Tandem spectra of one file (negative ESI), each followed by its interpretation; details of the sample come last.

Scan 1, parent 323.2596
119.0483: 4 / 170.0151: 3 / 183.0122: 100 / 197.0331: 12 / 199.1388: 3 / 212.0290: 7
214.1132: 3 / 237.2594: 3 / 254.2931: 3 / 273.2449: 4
Ion formula probably C20H35O3-. Some main peaks are unassigned, so the spectrum may be mixed.

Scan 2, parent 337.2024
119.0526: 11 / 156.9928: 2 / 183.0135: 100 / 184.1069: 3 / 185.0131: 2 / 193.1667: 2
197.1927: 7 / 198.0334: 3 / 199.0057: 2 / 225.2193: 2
Ion formula probably C19H29O5-. Some main peaks are unassigned, so the spectrum may be mixed.

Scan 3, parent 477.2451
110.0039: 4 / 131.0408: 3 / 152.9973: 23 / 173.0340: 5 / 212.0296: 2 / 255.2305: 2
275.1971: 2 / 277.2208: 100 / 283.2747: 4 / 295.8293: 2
Formula candidates: C25H37N2O5S-, score 0.09.

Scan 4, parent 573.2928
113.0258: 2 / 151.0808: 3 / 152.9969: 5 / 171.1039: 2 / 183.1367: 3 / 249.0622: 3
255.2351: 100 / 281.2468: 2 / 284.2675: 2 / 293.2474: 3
Ion formula probably C28H45O12-.

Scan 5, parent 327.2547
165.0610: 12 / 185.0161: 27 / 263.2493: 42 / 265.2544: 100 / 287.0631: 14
Ion C19H35O4-, likely [M-H]- of C19H36O4; structure open.
Possible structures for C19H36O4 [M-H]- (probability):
  Nonadecandioic acid, O=C(O)CCCCCCCCCCCCCCCCCC(=O)O 5%
  other 95%
Annotated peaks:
  265.2544 C18H33O- loss of CH2O3

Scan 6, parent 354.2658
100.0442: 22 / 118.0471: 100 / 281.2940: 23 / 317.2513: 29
Ion formula probably C20H36NO4-. Some main peaks are unassigned, so the spectrum may be mixed.

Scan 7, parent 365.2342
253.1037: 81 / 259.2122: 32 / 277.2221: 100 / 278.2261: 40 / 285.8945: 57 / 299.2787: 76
Ion formula probably C21H33O5-. Some main peaks are unassigned, so the spectrum may be mixed.

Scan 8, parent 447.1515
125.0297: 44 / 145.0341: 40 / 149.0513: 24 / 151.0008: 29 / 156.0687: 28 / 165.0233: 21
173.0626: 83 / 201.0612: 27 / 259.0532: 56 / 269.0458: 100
Unassigned.

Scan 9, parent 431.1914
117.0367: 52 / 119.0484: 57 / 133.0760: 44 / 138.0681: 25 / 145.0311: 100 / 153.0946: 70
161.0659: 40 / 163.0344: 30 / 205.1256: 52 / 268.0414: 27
Unassigned.

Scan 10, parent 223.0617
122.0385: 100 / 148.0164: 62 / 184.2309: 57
Ion C11H11O5-, likely [M-H]- of C11H12O5; structure open.

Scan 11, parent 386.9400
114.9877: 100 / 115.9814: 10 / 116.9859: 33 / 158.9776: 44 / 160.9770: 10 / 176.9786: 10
Likely inorganic or metal-containing ion.

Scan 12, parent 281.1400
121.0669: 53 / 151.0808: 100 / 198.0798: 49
Ion formula C15H21O5-; adduct and structure open. Some main peaks are unassigned, so the spectrum may be mixed.

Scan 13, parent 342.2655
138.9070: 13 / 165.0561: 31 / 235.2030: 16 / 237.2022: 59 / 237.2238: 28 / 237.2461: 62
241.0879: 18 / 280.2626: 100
Ion formula probably C19H36NO4-.

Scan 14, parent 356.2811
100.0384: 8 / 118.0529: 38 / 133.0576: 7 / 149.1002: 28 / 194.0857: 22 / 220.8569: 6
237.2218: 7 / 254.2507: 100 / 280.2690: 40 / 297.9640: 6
Ion formula probably C20H38NO4-. Some main peaks are unassigned, so the spectrum may be mixed.

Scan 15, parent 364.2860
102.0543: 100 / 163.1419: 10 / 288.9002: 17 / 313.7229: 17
Ion formula probably C22H38NO3-. Some main peaks are unassigned, so the spectrum may be mixed.

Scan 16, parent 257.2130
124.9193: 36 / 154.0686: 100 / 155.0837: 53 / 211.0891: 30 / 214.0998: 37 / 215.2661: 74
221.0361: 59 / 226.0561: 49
Ion formula probably C15H29O3-. Some main peaks are unassigned, so the spectrum may be mixed.

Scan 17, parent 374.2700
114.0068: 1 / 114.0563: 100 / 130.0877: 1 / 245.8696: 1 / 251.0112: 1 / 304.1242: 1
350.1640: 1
Ion formula probably C23H36NO3-.
Annotated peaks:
  114.0563 C5H8NO2-

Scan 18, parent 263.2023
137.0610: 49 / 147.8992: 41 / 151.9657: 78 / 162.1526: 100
Ion formula probably C17H27O2-. Some main peaks are unassigned, so the spectrum may be mixed.

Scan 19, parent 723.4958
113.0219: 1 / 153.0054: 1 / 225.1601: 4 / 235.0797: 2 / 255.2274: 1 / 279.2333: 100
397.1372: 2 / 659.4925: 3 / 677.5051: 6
Likely CCCCCC=CCC=CCCCCCCCC(=O)OCC(COP(=O)(O)OCC)OC(=O)CCCCCCCC=CCC=CCCCCC or a close isomer (C41H73O8P, [M-H]-).
Possible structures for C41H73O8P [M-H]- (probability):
  CCCCCC=CCC=CCCCCCCCC(=O)OCC(COP(=O)(O)OCC)OC(=O)CCCCCCCC=CCC=CCCCCC 16%
  CCCCCC=CCC=CCCCCCCCC(=O)OCC(COP(=O)(O)OC)OC(=O)CCCCCCCC=CCC=CCCCCCC 3%
  other 81%
Annotated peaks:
  279.2333 C18H31O2-

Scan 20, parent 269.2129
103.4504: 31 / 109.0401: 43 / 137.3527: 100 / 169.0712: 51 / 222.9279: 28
Ion formula probably C16H29O3-. Some main peaks are unassigned, so the spectrum may be mixed.

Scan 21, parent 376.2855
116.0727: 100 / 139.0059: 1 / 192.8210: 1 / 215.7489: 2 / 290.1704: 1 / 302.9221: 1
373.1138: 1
Ion formula probably C23H38NO3-.
Annotated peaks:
  116.0727 C5H10NO2-

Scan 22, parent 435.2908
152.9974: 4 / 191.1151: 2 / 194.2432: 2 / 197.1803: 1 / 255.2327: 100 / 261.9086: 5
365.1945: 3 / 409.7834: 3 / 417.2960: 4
Formula candidates: C29H39O3-, score 0.61. The first would be C29H40O3 as [M-H]-.

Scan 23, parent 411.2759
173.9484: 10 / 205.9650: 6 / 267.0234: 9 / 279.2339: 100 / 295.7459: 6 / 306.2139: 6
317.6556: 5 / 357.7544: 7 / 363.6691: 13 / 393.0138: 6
Ion formula probably C23H39O6-.
Annotated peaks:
  279.2339 C18H31O2-

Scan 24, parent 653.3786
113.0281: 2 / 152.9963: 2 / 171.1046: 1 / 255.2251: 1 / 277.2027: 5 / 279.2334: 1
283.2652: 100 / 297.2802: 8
Ion formula probably C31H57O14-.
Possible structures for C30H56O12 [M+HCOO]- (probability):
  CCCCCCCCCCCCCCCCCC(=O)OCC1(OC2OC(CO)C(O)C(O)C2O)OC(CO)C(O)C1O 39%
  CCCCCCCCCCCCCCCCCC(=O)OCC1OC(OC2(CO)OC(CO)C(O)C2O)C(O)C(O)C1O 9%
  other 52%
Annotated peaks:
  277.2027 C14H29O5-
  283.2652 C18H35O2-
  297.2802 C19H37O2-

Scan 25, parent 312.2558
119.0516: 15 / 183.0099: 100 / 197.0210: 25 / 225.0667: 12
Ion C18H34NO3-, likely [M-H]- of C18H35NO3; structure open. Some main peaks are unassigned, so the spectrum may be mixed.

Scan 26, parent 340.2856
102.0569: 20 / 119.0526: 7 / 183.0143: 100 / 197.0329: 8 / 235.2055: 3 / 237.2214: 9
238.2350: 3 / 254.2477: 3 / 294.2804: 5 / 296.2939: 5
Ion formula probably C20H38NO3-. Some main peaks are unassigned, so the spectrum may be mixed.

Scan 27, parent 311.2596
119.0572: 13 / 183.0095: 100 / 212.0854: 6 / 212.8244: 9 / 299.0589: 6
Ion formula probably C19H35O3-. Some main peaks are unassigned, so the spectrum may be mixed.

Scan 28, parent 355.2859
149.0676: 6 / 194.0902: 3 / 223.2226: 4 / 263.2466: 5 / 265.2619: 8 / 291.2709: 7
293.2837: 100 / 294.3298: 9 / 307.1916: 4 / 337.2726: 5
Likely Japanic acid, O=C(O)CCCCCCCCCCCCCCCCCCCC(=O)O or a close isomer (C21H40O4, [M-H]-). Likely class: Fatty Acyls.
Possible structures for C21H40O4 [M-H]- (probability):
  Japanic acid, O=C(O)CCCCCCCCCCCCCCCCCCCC(=O)O 72%
  other 28%
Annotated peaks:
  291.2709 C20H35O- loss of CH2O2 + H2O
  293.2837 C20H37O- loss of CH2O3

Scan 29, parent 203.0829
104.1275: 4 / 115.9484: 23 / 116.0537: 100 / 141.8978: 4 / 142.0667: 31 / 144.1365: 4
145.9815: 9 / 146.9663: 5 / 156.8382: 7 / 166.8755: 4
[M-H]- of C11H12N2O2; best candidate, uncertain: Tryptophan, NC(Cc1c[nH]c2ccccc12)C(=O)O. Some main peaks are unassigned, so the spectrum may be mixed.

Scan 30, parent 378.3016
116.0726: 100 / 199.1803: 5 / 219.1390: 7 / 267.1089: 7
Likely the lipid FA 18:2 amide of valine (C23H41NO3, [M-H]-).
Annotated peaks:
  116.0726 C5H10NO2-
  219.1390 C14H19O2-

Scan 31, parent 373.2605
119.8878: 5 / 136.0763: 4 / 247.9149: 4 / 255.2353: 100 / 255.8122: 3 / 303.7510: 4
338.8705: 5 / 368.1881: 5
Ion C20H37O6-, likely [M-H]- of C20H38O6; structure open.

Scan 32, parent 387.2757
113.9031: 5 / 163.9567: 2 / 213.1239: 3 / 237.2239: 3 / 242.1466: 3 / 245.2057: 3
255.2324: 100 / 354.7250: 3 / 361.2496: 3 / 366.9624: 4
Ion C21H39O6-, likely [M-H]- of C21H40O6; structure open.
Annotated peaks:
  255.2324 C16H31O2-

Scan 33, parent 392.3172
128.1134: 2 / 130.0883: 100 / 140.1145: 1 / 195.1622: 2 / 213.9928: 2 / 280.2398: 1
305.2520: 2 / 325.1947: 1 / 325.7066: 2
Tentatively the lipid FA 18:2 amide of leucine (C24H43NO3, [M-H]-).
Annotated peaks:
  130.0883 C6H12NO2-

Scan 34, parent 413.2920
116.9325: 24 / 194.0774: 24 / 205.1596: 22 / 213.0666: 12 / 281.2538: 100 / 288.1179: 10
Ion formula probably C23H41O6-. Some main peaks are unassigned, so the spectrum may be mixed.
